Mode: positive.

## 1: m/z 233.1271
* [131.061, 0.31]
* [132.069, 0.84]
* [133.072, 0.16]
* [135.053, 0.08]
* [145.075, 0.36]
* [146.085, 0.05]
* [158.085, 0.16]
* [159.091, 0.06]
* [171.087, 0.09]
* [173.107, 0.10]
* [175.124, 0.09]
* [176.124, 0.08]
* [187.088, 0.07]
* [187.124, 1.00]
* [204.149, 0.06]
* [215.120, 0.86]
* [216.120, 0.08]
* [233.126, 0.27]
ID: Tentatively Pirmagrel, O=C(O)CCCCCc1cccc2cncn12 or a related isomer (C13H16N2O2, [M+H]+). RT = 2.6 min.
Assigned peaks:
m/z 131.061 C8H7N2+
m/z 145.075 C9H9N2+ loss of C4H8O2
m/z 173.107 C11H13N2+ loss of C2H4O2
m/z 175.124 C11H15N2+ loss of C2H2O2
m/z 187.088 C11H11N2O+ loss of C2H6O
m/z 187.124 C12H15N2+ loss of CH2O2
m/z 215.120 C13H15N2O+ loss of H2O
m/z 233.126 precursor
Ranked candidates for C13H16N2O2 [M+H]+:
Pirmagrel, O=C(O)CCCCCc1cccc2cncn12, p=0.48
none of these, p=0.52

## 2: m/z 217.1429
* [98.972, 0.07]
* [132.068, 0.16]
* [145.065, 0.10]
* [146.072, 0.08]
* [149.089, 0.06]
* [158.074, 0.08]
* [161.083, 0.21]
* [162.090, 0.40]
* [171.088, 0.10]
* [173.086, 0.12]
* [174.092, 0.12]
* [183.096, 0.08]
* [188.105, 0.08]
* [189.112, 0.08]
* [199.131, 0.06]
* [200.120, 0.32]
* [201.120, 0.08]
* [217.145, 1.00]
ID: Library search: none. Formula candidates: C12H17N4+ 0.59. Top candidate: [M+H]+ of C12H16N4. If C12H17N4+: peaks explained: 200.120 C12H14N3+, 189.112 C10H13N4+, 161.083 C8H9N4+, 146.072 C8H8N3+. Mass differences fit C2H4 to 189.112, C4H8 to 161.083. RT = 2.6 min

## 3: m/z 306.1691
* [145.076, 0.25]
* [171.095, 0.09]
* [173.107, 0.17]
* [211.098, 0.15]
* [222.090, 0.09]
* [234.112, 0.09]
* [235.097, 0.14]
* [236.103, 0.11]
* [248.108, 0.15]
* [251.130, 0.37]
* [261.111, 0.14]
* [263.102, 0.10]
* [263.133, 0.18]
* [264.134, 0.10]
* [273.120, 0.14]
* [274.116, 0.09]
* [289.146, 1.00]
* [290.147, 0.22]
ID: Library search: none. Formula candidates: C17H24NO4+ 0.61; C17H25ClN3+ 0.15. If C17H24NO4+: peaks explained: 289.146 C17H21O4+, 261.111 C15H17O4+, 251.130 C14H19O4+, 235.097 C13H15O4+, 234.112 C13H16NO3+, 222.090 C15H12NO+. Mass differences fit NH3 to 289.146, C2H7N to 261.111. RT = 2.7 min

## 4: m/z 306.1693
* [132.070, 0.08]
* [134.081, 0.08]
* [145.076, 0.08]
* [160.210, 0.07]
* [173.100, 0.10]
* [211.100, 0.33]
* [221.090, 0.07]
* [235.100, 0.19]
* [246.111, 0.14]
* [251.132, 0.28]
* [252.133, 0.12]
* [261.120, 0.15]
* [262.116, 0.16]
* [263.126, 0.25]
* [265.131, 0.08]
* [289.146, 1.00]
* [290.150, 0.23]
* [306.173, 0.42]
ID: C18H20N5+; most likely C18H19N5 as [M+H]+. No structure assigned. This scan alone may not settle the call. RT = 2.8 min.
Assigned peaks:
m/z 145.076 C9H9N2+
m/z 211.100 C12H11N4+ loss of C6H9N
m/z 235.100 C14H11N4+ loss of C4H9N
m/z 251.132 C15H15N4+ loss of C3H5N
m/z 263.126 C16H15N4+ loss of C2H5N
m/z 289.146 C18H17N4+ loss of NH3
m/z 306.173 precursor

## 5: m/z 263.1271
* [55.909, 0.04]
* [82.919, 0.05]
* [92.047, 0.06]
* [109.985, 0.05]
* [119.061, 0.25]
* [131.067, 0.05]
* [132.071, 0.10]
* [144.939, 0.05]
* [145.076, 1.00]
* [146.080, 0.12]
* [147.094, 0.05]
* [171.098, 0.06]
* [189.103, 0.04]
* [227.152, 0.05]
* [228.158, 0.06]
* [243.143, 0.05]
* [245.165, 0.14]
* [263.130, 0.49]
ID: Best ion formula, uncertain: C16H15N4+. This scan alone may not settle the call. RT = 2.8 min.
Assigned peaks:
m/z 119.061 C7H7N2+
m/z 145.076 C9H9N2+
m/z 263.130 precursor
Ranked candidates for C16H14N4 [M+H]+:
2-[2-(1H-benzimidazol-2-yl)ethyl]-1H-benzimidazole, c1ccc2[nH]c(CCc3nc4ccccc4[nH]3)nc2c1, p=0.27
none of these, p=0.73

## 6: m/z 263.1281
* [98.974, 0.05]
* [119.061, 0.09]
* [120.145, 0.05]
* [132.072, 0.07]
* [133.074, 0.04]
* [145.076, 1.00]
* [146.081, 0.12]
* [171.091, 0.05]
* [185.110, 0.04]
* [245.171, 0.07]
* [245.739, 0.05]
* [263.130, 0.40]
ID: Best ion formula, uncertain: C16H15N4+. This scan alone may not settle the call. RT = 2.8 min.
Assigned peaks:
m/z 119.061 C7H7N2+
m/z 145.076 C9H9N2+
m/z 171.091 C11H11N2+ loss of C5H4N2
m/z 263.130 precursor
Ranked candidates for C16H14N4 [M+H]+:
2-[2-(1H-benzimidazol-2-yl)ethyl]-1H-benzimidazole, c1ccc2[nH]c(CCc3nc4ccccc4[nH]3)nc2c1, p=0.27
none of these, p=0.73

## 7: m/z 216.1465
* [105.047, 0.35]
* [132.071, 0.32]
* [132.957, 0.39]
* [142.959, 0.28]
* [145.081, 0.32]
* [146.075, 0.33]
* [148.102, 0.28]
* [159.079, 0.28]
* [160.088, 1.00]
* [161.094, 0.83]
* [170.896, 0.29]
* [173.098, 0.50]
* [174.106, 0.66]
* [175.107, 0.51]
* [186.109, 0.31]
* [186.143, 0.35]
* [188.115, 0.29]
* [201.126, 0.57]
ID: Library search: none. Formula: undetermined. Mass differences fit C2H4 to 188.115. RT = 2.8 min

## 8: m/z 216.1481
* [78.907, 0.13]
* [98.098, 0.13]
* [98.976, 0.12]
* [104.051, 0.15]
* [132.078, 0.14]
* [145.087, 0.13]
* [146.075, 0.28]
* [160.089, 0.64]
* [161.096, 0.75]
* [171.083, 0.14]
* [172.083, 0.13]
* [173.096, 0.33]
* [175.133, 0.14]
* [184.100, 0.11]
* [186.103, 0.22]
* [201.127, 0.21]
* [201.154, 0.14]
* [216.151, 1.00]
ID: Best ion formula, uncertain: C13H18N3+. This scan alone may not settle the call. RT = 2.9 min

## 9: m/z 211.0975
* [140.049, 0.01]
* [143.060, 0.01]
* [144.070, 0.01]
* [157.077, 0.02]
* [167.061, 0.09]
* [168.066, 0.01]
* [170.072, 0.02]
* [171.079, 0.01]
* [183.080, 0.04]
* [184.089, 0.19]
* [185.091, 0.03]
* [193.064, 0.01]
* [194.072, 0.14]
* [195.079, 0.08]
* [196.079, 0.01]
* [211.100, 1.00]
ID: Tentatively 2,3-Phenazinediamine, Nc1cc2nc3ccccc3nc2cc1N or a related isomer (C12H10N4, [M+H]+). Likely class: Diazanaphthalenes. RT = 2.9 min.
Assigned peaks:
m/z 140.049 C10H6N+ loss of C2H5N3
m/z 143.060 C9H7N2+ loss of C3H4N2
m/z 157.077 C10H9N2+ loss of C2H2N2
m/z 167.061 C11H7N2+ loss of CH4N2
m/z 170.072 C10H8N3+ loss of C2H3N
m/z 184.089 C11H10N3+ loss of HCN
m/z 194.072 C12H8N3+ loss of NH3
m/z 211.100 precursor
Ranked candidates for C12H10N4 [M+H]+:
2,3-Phenazinediamine, Nc1cc2nc3ccccc3nc2cc1N, p=0.48
phenazine-2,8-diamine, Nc1ccc2nc3ccc(N)cc3nc2c1, p=0.05
phenazine-2,7-diamine, Nc1ccc2nc3cc(N)ccc3nc2c1, p=0.05
phenazine-1,3-diamine, Nc1cc(N)c2nc3ccccc3nc2c1, p=0.03
none of these, p=0.39

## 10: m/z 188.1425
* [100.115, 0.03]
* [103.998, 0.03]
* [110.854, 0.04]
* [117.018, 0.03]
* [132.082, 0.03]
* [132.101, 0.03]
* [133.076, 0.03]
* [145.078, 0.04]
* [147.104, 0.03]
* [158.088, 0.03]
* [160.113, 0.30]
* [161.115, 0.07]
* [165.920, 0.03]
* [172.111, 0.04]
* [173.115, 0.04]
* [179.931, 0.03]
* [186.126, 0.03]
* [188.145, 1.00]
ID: C13H18N+; most likely C13H17N as [M+H]+. No structure assigned. RT = 2.9 min

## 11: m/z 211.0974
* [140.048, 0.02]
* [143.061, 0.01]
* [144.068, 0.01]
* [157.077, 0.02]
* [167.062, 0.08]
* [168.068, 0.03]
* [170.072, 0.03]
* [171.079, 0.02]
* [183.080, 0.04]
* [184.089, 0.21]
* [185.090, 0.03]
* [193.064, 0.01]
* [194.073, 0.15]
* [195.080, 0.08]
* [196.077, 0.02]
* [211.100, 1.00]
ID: Tentatively 2,3-Phenazinediamine, Nc1cc2nc3ccccc3nc2cc1N or a related isomer (C12H10N4, [M+H]+). Likely class: Diazanaphthalenes. RT = 2.9 min.
Assigned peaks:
m/z 140.048 C10H6N+ loss of C2H5N3
m/z 143.061 C9H7N2+ loss of C3H4N2
m/z 157.077 C10H9N2+ loss of C2H2N2
m/z 167.062 C11H7N2+ loss of CH4N2
m/z 170.072 C10H8N3+ loss of C2H3N
m/z 184.089 C11H10N3+ loss of HCN
m/z 194.073 C12H8N3+ loss of NH3
m/z 211.100 precursor
Ranked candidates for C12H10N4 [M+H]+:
2,3-Phenazinediamine, Nc1cc2nc3ccccc3nc2cc1N, p=0.48
phenazine-2,8-diamine, Nc1ccc2nc3ccc(N)cc3nc2c1, p=0.05
phenazine-2,7-diamine, Nc1ccc2nc3cc(N)ccc3nc2c1, p=0.05
phenazine-1,3-diamine, Nc1cc(N)c2nc3ccccc3nc2c1, p=0.03
none of these, p=0.39

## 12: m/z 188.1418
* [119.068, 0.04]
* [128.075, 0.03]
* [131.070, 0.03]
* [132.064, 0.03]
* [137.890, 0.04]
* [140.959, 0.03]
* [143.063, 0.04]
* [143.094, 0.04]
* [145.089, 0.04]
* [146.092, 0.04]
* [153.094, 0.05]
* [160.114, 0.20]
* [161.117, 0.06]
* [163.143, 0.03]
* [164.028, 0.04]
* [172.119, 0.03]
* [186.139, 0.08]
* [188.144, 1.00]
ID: Best ion formula, uncertain: C13H18N+. RT = 2.9 min

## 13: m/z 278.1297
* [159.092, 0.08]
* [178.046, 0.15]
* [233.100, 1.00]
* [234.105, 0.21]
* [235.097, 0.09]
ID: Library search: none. Formula candidates: C14H20N3OS+ 0.23. RT = 3.0 min

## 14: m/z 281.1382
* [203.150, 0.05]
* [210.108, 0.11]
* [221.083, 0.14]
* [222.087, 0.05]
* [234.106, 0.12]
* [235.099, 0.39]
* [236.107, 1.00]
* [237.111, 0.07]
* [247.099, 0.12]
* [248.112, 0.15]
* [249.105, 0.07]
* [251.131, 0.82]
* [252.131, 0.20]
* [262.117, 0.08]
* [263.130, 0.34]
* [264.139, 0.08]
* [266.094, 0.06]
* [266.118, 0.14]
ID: Best ion formula, uncertain: C16H17N4O+. RT = 3.1 min.
Assigned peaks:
m/z 221.083 C13H9N4+ loss of C3H8O
m/z 235.099 C14H11N4+ loss of C2H6O
m/z 247.099 C15H11N4+ loss of CH6O
m/z 251.131 C15H15N4+ loss of CH2O
m/z 263.130 C16H15N4+ loss of H2O

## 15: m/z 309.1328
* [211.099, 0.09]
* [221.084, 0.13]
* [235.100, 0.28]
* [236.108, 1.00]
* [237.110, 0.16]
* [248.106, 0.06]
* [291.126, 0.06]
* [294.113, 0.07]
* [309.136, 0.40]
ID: Likely metal adduct ion. RT = 3.2 min

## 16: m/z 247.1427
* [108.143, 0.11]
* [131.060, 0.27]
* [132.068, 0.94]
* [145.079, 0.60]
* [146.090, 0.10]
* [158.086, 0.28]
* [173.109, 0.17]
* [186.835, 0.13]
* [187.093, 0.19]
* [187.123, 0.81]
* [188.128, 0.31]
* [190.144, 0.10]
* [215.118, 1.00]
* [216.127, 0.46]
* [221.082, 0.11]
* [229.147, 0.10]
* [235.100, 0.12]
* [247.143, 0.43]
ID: Best ion formula, uncertain: C14H19N2O2+. RT = 3.2 min.
Assigned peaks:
m/z 131.060 C8H7N2+
m/z 173.109 C11H13N2+ loss of C3H6O2
m/z 187.123 C12H15N2+ loss of C2H4O2
m/z 215.118 C13H15N2O+ loss of CH4O
m/z 247.143 precursor

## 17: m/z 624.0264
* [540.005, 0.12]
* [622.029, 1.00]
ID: Likely inorganic or metal-containing ion. This scan alone may not settle the call. RT = 3.2 min

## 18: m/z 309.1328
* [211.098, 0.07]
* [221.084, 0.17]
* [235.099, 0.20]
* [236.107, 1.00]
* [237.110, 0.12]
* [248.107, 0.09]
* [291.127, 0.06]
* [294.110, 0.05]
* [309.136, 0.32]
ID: Likely metal adduct ion. RT = 3.2 min

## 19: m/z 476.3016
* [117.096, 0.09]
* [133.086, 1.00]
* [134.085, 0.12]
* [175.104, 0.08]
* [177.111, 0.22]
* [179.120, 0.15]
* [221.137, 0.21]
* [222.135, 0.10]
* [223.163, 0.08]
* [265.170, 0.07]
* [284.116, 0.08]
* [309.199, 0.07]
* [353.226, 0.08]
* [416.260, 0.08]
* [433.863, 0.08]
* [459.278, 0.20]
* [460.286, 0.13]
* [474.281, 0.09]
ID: Likely decaethylene glycol, OCCOCCOCCOCCOCCOCCOCCOCCOCCOCCO (C20H42O11, [M+NH4]+). This scan alone may not settle the call. RT = 3.3 min.
Assigned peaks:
m/z 133.086 C6H13O3+
m/z 177.111 C8H17O4+
m/z 221.137 C10H21O5+
m/z 222.135 C9H20NO5+
m/z 459.278 C20H43O11+ loss of NH3
Ranked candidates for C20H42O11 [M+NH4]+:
decaethylene glycol, OCCOCCOCCOCCOCCOCCOCCOCCOCCOCCO, p=0.79
none of these, p=0.21

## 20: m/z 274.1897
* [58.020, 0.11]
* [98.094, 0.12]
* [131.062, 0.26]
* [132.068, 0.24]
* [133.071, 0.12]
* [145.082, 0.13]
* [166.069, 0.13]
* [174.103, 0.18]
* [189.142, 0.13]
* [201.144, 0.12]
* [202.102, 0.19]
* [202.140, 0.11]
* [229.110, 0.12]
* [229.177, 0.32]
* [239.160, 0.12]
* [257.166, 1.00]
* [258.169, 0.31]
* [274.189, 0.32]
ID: Best ion formula, uncertain: C16H24N3O+. This scan alone may not settle the call. RT = 3.3 min

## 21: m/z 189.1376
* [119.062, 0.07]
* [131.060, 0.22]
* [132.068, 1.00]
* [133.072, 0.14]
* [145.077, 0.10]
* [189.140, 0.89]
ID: [M+H]+ of C12H16N2; best candidate, uncertain: 2-pentyl-1H-benzimidazole, CCCCCc1nc2ccccc2[nH]1. RT = 3.3 min.
Assigned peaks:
m/z 119.062 C7H7N2+ loss of C5H10
m/z 131.060 C8H7N2+ loss of C4H10
m/z 145.077 C9H9N2+ loss of C3H8
m/z 189.140 precursor
Ranked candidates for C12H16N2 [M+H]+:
2-pentyl-1H-benzimidazole, CCCCCc1nc2ccccc2[nH]1, p=0.62
2-(3-methylbutyl)-1H-pyrrolo[2,3-b]pyridine, CC(C)CCc1cc2cccnc2[nH]1, p=0.05
none of these, p=0.33

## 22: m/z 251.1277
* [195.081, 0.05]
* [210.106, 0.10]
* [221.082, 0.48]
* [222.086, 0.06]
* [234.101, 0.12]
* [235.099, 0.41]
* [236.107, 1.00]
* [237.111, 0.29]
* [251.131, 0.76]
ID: C15H15N4+; most likely C15H14N4 as [M+H]+. No structure assigned. RT = 3.3 min.
Assigned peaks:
m/z 221.082 C13H9N4+ loss of C2H6
m/z 234.101 C15H12N3+ loss of NH3
m/z 235.099 C14H11N4+ loss of CH4
m/z 251.131 precursor

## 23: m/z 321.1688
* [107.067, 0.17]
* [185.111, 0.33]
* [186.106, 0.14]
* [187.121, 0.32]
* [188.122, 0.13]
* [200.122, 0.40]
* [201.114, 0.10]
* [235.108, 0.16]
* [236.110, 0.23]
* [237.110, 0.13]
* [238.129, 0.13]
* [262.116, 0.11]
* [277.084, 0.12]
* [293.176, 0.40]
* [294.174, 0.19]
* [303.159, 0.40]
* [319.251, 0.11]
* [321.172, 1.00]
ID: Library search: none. Formula: undetermined. Mass differences fit H2O to 303.159, CO to 293.176. RT = 3.3 min

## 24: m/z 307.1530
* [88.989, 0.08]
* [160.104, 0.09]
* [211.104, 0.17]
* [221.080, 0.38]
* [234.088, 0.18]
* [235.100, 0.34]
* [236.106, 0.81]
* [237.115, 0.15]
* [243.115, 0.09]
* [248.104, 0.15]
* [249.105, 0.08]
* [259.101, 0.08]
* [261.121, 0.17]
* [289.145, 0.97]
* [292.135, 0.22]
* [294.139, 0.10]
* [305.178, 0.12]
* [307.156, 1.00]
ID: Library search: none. Formula candidates: C18H19N4O+ 0.41. Mass differences fit H2O to 289.145. RT = 3.4 min

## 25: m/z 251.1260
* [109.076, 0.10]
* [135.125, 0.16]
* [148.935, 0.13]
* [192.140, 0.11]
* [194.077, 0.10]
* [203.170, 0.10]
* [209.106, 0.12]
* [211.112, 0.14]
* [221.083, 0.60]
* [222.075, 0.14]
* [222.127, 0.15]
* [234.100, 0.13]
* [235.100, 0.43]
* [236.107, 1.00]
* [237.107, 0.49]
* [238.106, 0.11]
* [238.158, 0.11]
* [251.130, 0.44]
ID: C15H15N4+; most likely C15H14N4 as [M+H]+. No structure assigned. This scan alone may not settle the call. RT = 3.4 min.
Assigned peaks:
m/z 109.076 C6H9N2+
m/z 209.106 C14H13N2+ loss of CH2N2
m/z 221.083 C13H9N4+ loss of C2H6
m/z 235.100 C14H11N4+ loss of CH4
m/z 251.130 precursor

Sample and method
Instrument: impact
Preparation in this study: Sea surface water extracted on C18 or carbon solid phase; aerosol collected as sea spray; injections of 5-20 uL; reversed-phase LC on Bruker maXis Impact QTOF.
Run details: material: sea surface water; extract: carbon solid-phase filter; method: injection 20 uL
Project: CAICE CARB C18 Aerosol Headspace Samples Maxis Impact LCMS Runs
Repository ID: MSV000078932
